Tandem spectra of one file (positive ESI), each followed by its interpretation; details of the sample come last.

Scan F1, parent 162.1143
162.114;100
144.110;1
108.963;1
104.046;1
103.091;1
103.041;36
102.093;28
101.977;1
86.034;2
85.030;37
Losses from the precursor: C3H9N to 103.041, C2H4O2 to 102.093. RT = 17 s

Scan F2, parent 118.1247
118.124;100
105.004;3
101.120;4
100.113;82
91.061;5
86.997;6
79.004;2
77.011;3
Losses from the precursor: H2O to 100.113. By mass alone: 100.113 C6H14N+. RT = 18 s

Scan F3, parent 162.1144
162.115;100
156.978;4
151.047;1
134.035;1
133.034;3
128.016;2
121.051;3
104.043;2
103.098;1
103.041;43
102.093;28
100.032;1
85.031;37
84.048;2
Losses from the precursor: C3H9N to 103.041, C2H4O2 to 102.093. RT = 20 s

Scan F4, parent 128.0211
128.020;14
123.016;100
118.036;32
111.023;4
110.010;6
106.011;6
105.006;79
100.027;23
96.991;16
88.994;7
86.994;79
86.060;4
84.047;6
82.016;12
Losses from the precursor: CO to 100.027, CH2O2 to 82.016. RT = 20 s

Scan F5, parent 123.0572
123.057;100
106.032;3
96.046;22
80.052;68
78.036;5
Losses from the precursor: HCN to 96.046, HNCO to 80.052. RT = 21 s

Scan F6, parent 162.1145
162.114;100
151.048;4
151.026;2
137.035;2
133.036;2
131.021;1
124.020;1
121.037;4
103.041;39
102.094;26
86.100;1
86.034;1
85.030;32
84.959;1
Losses from the precursor: C3H9N to 103.041, C2H4O2 to 102.094. RT = 21 s

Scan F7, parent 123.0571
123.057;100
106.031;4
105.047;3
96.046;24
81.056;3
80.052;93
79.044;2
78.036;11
Losses from the precursor: HCN to 96.046, HNCO to 80.052, CH3NO to 78.036. RT = 23 s

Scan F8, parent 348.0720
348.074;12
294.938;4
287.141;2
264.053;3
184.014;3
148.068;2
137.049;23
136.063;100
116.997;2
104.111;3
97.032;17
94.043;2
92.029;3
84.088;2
Likely adenosine 5'-monophosphate, Nc1ncnc2c1ncn2C1OC(COP(=O)(O)O)C(O)C1O or a close isomer (C10H14N5O7P, [M+H]+). RT = 24 s.
Chance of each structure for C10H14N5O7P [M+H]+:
- adenosine 5'-monophosphate, Nc1ncnc2c1ncn2C1OC(COP(=O)(O)O)C(O)C1O, p=0.26
- 2'-Adenylic acid, Nc1ncnc2c1ncn2C1OC(CO)C(O)C1OP(=O)(O)O, p=0.10
- N=c1ncn(C2OC(COP(=O)(O)O)C(O)C2O)c2nc[nH]c12, p=0.07
- something else, p=0.57

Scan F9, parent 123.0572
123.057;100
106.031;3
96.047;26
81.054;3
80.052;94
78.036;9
Losses from the precursor: HCN to 96.047, HNCO to 80.052. RT = 25 s

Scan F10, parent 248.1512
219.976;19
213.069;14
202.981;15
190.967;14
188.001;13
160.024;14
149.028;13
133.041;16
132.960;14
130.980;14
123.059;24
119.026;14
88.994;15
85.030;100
Best ion formula, uncertain: C11H22NO5+. A better scan would help confirm this. Some main peaks are unassigned, so the spectrum may be mixed. RT = 27 s

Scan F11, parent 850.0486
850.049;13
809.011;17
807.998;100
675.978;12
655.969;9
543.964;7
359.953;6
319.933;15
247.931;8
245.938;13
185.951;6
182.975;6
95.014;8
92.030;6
Losses from the precursor: C3H6 to 807.998. By mass alone: 95.014 C5H3O2+. RT = 28 s

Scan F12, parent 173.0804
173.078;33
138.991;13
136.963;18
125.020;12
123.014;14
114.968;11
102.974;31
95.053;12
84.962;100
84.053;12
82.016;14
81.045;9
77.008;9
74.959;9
Reads as inorganic or metal-containing ion. A better scan would help confirm this. RT = 29 s

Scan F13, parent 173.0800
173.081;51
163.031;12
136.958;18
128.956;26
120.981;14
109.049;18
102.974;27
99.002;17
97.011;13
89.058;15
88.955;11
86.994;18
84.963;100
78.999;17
Best ion formula, uncertain: C8H13O4+. A better scan would help confirm this. Some main peaks are unassigned, so the spectrum may be mixed. RT = 33 s

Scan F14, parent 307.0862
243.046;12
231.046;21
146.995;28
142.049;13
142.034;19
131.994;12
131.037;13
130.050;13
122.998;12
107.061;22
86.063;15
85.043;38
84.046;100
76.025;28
By mass alone: 107.061 C6H7N2+. RT = 35 s

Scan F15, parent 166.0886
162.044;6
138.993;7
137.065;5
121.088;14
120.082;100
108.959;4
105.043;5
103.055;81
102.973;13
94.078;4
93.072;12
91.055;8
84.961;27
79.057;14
By mass alone: 120.082 C8H10N+, 103.055 C8H7+. Possible markers: 120.082 (phenylalanine immonium). RT = 36 s

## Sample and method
Organism or sample type: Mus musculus
Mass spectrometer: maXis
Preparation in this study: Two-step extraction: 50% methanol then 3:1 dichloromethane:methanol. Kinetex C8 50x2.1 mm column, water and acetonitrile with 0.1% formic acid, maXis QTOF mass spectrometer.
Material: heart tissue
Health: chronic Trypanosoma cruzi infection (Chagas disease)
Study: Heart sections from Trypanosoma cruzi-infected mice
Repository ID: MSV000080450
